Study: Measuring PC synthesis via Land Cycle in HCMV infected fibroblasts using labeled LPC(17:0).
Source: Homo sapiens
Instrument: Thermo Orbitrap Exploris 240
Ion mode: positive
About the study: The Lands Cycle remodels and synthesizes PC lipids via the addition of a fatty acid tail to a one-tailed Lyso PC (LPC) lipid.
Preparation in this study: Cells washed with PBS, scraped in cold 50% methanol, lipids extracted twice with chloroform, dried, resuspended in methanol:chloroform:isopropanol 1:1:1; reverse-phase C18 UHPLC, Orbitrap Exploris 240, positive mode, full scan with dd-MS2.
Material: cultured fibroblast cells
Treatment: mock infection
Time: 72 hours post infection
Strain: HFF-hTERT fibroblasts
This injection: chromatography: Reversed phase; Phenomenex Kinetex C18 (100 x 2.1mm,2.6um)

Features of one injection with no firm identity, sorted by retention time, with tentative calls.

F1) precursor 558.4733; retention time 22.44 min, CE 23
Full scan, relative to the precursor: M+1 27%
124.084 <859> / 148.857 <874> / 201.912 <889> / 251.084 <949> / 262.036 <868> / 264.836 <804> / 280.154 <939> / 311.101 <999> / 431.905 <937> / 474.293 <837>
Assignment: Best ion formula, uncertain: C32H64NO6+. This scan alone may not settle the call. Much of the strong signal is not assigned to this ion.

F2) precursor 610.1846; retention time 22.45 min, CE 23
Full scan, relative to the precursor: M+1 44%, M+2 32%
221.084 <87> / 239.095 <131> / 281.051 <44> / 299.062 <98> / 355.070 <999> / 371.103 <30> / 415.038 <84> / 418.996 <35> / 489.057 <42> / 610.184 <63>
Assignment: Likely siloxane background ion.

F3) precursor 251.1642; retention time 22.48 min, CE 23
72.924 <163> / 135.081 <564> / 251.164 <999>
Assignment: The ion is C15H23O3+. This scan alone may not settle the call.
Peaks: m/z 251.164 C15H23O3+ (precursor); m/z 135.081 C9H11O+

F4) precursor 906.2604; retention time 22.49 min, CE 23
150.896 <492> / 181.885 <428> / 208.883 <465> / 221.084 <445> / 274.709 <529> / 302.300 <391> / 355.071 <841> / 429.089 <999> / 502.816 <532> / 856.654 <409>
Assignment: Likely siloxane background ion. This scan alone may not settle the call.

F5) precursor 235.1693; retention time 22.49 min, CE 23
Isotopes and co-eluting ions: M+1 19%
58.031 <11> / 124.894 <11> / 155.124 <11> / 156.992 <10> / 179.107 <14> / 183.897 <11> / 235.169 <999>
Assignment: Likely formula C15H22O2 ([M+H]+, ion C15H23O2+).

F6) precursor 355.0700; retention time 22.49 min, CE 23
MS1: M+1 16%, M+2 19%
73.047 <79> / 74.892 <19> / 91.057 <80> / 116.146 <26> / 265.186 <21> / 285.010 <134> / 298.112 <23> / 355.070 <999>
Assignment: Likely siloxane background ion.

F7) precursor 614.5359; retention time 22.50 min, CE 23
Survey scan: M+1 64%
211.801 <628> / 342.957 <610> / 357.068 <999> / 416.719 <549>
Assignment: Likely inorganic or metal-containing ion.

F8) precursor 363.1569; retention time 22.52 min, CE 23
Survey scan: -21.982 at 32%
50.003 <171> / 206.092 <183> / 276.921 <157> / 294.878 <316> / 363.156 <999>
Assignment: Best ion formula, uncertain: C21H24NaO4+. This ion alone may not settle the call.

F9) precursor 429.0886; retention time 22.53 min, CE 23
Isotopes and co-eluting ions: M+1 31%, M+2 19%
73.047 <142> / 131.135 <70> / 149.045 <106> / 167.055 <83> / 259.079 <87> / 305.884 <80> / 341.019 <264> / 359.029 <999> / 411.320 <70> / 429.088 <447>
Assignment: Likely siloxane background ion.

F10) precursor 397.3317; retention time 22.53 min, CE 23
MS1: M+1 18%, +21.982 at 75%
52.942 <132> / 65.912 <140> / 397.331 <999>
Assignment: Best ion formula, uncertain: C24H45O4+. This scan alone may not settle the call.

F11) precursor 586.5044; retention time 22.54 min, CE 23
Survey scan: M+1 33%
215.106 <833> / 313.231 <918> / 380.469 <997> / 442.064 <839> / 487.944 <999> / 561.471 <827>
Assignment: The ion is C34H68NO6+. This scan alone may not settle the call. Much of the strong signal is not assigned to this ion.

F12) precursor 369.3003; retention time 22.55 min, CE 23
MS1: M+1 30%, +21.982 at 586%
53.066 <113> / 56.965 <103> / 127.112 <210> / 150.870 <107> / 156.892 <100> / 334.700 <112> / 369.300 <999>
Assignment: The ion is C22H41O4+. This scan alone may not settle the call.

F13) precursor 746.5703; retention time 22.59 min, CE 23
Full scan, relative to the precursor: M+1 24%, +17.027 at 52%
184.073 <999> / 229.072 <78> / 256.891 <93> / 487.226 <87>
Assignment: Likely formula C41H80NO8P ([M+H]+, ion C41H81NO8P+).
Peaks: m/z 184.073 C5H15NO4P+

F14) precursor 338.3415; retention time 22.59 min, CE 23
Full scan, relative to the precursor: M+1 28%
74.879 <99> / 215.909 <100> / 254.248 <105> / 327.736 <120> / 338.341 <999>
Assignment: The ion is C22H44NO+. This scan alone may not settle the call.

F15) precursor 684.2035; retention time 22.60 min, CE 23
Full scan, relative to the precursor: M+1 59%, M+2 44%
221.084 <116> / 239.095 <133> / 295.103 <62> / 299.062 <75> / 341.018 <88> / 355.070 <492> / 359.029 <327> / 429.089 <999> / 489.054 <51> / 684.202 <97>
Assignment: Likely siloxane background ion.

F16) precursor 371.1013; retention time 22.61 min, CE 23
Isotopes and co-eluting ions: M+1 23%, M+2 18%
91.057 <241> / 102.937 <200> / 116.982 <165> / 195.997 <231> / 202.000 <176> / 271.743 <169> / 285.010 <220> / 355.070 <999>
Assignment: Likely siloxane background ion. This scan alone may not settle the call.

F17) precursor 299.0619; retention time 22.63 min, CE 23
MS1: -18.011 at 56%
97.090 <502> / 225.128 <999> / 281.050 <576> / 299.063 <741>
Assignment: Best ion formula, uncertain: C20H12OP+. Possibly formed in the source.

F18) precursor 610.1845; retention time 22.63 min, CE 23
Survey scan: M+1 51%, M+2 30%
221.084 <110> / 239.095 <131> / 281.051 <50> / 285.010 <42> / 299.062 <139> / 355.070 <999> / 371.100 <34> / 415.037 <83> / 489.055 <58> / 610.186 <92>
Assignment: Likely siloxane background ion.

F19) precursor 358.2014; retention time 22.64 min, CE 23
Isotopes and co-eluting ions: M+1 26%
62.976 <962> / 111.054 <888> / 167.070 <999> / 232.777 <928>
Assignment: Best ion formula, uncertain: C21H28NO4+.

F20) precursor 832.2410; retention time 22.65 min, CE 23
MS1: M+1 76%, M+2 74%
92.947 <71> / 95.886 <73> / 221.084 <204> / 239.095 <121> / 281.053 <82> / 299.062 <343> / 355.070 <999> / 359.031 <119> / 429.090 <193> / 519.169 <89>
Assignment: Likely siloxane background ion.

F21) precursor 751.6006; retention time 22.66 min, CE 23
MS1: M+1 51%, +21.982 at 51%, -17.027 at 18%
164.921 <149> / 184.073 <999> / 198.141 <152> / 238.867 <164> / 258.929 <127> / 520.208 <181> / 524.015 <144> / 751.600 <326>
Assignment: Candidate ion formulas, none certain: C45H84O6P+ (42% of fragment height).

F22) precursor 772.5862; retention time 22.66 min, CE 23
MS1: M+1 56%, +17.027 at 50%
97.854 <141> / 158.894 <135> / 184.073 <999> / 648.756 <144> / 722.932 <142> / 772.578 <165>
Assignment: Best ion formula, uncertain: C43H83NO8P+. Class: Glycerophospholipids. This scan alone may not settle the call.
Peaks: m/z 772.578 C43H83NO8P+ (precursor); m/z 184.073 C5H15NO4P+

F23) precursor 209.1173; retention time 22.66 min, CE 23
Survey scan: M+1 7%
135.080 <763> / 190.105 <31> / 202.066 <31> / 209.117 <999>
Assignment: Likely formula C12H16O3 ([M+H]+, ion C12H17O3+).
Peaks: m/z 209.117 C12H17O3+ (precursor); m/z 135.080 C9H11O+

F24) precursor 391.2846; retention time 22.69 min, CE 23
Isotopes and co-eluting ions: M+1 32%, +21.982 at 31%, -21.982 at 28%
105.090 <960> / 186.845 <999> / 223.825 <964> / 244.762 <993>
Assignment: Best ion formula, uncertain: C24H39O4+. This scan alone may not settle the call. Much of the strong signal is not assigned to this ion.

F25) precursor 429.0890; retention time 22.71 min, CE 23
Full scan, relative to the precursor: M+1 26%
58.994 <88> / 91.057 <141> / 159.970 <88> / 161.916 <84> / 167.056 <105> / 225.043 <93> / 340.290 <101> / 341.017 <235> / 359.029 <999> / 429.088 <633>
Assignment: Likely siloxane background ion.

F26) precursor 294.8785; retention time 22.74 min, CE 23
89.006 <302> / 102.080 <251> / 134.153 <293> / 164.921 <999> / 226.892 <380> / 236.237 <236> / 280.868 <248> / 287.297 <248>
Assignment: Likely inorganic or metal-containing ion. This scan alone may not settle the call. The spectrum may be mixed.

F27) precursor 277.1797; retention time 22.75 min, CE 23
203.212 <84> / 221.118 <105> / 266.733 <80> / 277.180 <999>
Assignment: Best ion formula, uncertain: C17H25O3+.

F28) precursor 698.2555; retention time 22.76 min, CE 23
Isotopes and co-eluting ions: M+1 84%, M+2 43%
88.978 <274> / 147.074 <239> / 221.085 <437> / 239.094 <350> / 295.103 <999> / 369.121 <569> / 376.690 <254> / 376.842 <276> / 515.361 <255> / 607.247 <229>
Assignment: No confident match or formula.

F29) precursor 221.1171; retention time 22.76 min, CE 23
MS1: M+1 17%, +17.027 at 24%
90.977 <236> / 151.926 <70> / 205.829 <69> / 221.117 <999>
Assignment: Best ion formula, uncertain: C13H17O3+. Possibly formed in the source.

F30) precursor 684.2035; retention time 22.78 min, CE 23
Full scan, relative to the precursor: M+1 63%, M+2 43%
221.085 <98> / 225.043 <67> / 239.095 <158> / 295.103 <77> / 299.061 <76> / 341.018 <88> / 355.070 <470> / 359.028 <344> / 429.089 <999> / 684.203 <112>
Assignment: Likely siloxane background ion.

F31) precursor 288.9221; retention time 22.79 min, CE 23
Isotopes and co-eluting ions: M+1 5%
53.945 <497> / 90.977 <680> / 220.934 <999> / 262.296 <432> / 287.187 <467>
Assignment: Likely inorganic or metal-containing ion.

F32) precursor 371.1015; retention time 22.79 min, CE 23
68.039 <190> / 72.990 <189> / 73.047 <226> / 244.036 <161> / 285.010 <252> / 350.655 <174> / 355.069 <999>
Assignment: Likely siloxane background ion.

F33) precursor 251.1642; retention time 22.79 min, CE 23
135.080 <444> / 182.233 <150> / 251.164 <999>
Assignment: The ion is C15H23O3+. This scan alone may not settle the call.
Peaks: m/z 251.164 C15H23O3+ (precursor); m/z 135.080 C9H11O+

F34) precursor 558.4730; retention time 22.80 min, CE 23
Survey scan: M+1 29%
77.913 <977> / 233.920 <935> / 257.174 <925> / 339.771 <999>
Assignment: Best ion formula, uncertain: C32H64NO6+. This scan alone may not settle the call. Much of the strong signal is not assigned to this ion.
